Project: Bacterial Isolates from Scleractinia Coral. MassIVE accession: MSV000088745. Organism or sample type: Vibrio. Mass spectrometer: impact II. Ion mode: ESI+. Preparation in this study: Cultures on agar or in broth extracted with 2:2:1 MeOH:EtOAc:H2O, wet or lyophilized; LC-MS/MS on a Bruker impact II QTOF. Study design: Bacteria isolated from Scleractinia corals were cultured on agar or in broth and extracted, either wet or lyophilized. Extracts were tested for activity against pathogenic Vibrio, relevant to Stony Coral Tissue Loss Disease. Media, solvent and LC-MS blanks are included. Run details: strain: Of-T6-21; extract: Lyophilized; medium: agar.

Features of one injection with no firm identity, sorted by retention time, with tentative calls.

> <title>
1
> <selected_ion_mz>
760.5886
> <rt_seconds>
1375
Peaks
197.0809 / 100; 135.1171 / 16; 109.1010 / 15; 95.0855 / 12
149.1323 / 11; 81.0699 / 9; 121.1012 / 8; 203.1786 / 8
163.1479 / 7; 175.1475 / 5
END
Tentative composition C49H78NO5+. A better scan would help confirm this. Estimated probability 0.72.
Annotated peaks: 81.0699: C6H9+; 95.0855: C7H11+; 109.1010: C8H13+; 121.1012: C9H13+; 135.1171: C10H15+; 149.1323: C11H17+; 163.1479: C12H19+; 175.1475: C13H19+; 197.0809: C10H13O4+; 203.1786: C15H23+

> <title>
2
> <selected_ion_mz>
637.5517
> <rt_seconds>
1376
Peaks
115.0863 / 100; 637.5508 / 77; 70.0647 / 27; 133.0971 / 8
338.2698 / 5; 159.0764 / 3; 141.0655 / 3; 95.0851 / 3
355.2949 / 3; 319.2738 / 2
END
Likely formula C38H72N2O5 ([M+H]+, ion C38H73N2O5+). Class: Carboxylic acids and derivatives. Estimated probability 0.97.
Annotated peaks: 70.0647: C4H8N+; 115.0863: C5H11N2O+; 133.0971: C5H13N2O2+; 637.5508: C38H73N2O5+ (precursor)
Candidates for C38H72N2O5 [M+H]+, with the chance of each: CCCCCCCCC=CCCCCCCCC(=O)OC(CCCCCCC)CCCCCCC(=O)NC(CCCN)C(=O)O: 12%; CCCCCCC=CCCCCCCCC(=O)OC(CCCCCCCC)CCCCCCCC(=O)NC(CCCN)C(=O)O: 4%; CCCCCCCCC=CCCCCCCCC(=O)OC(CCCCCCCCCCCC)CC(=O)NC(CCCN)C(=O)O (in silico): 4%; CCCCCCCCC=CCCCCCCCCCC(=O)OC(CCCCCC)CCCCCC(=O)NC(CCCN)C(=O)O: 3%; none of these: 77%

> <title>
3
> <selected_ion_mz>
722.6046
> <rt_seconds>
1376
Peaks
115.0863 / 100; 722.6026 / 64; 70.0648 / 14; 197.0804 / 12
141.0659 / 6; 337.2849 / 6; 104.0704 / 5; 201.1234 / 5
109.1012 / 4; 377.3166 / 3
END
Fragments with one fitting formula: 141.0659 C6H9N2O2+, 115.0863 C5H11N2O+, 104.0704 C4H10NO2+, 70.0648 C4H8N+. Tentative formulas, best first: C42H80N3O6+ (score 0.08, explains 88%). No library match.

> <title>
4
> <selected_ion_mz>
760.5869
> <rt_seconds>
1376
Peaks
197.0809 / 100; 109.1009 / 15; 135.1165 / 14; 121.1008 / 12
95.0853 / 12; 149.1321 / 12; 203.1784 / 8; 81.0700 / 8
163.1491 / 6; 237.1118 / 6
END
Tentative composition C49H78NO5+. A better scan would help confirm this. Estimated probability 0.82.
Annotated peaks: 81.0700: C6H9+; 95.0853: C7H11+; 109.1009: C8H13+; 121.1008: C9H13+; 135.1165: C10H15+; 149.1321: C11H17+; 197.0809: C10H13O4+; 203.1784: C15H23+; 237.1118: C13H17O4+

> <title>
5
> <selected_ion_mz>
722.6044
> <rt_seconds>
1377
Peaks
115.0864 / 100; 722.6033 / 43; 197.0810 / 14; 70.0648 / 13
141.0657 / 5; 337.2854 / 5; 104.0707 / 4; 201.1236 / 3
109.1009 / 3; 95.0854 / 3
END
Fragments with one fitting formula: 141.0657 C6H9N2O2+, 115.0864 C5H11N2O+, 70.0648 C4H8N+. No confident formula. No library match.

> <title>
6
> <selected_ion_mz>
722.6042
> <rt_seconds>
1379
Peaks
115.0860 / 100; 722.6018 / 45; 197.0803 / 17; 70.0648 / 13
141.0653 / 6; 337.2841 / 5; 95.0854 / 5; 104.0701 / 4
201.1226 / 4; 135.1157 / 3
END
Fragments with one fitting formula: 141.0653 C6H9N2O2+, 115.0860 C5H11N2O+, 70.0648 C4H8N+. Tentative formulas, best first: C42H80N3O6+ (score 0.13, explains 94%). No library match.

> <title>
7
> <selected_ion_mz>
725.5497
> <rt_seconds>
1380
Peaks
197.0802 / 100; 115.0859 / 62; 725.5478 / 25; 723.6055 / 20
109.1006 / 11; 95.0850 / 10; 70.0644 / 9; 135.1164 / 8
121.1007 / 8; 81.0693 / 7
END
Fragments with one fitting formula: 135.1164 C10H15+, 121.1007 C9H13+, 115.0859 C5H11N2O+, 109.1006 C8H13+, 95.0850 C7H11+, 81.0693 C6H9+, 70.0644 C4H8N+. No confident formula. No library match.

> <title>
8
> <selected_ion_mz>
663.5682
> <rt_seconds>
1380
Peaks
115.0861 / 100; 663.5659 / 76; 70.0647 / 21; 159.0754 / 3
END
[M+H]+ of C40H74N2O5; a weak lead is CCCCCCCC=CCCCCCCCC(=O)OC(C=CCCCCCCCC)CCCCCCC(=O)NC(CCCN)C(=O)O or something close to it. A better scan would help confirm this. Estimated probability 0.51.
Annotated peaks: 70.0647: C4H8N+; 115.0861: C5H11N2O+; 663.5659: C40H75N2O5+ (precursor)
Candidates for C40H74N2O5 [M+H]+, with the chance of each: CCCCCCCC=CCCCCCCCC(=O)OC(C=CCCCCCCCC)CCCCCCC(=O)NC(CCCN)C(=O)O: 7%; CCCCCC=CCC=CCCCCCCCC(=O)OC(CCCCCCCC)CCCCCCCC(=O)NC(CCCN)C(=O)O: 5%; CCCCC=CCC=CC(CCCCCCC(=O)NC(CCCN)C(=O)O)OC(=O)CCCCCCCCCCCCCCCCC: 5%; CCCCCC=CCC=CCCCCCCCCCC(=O)OC(CCCCCCC)CCCCCCC(=O)NC(CCCN)C(=O)O: 5%; CCCCCCC=CCC=CCCCCCCCC(=O)OC(CCCCCCCC)CCCCCCC(=O)NC(CCCN)C(=O)O: 4%; none of these: 74%
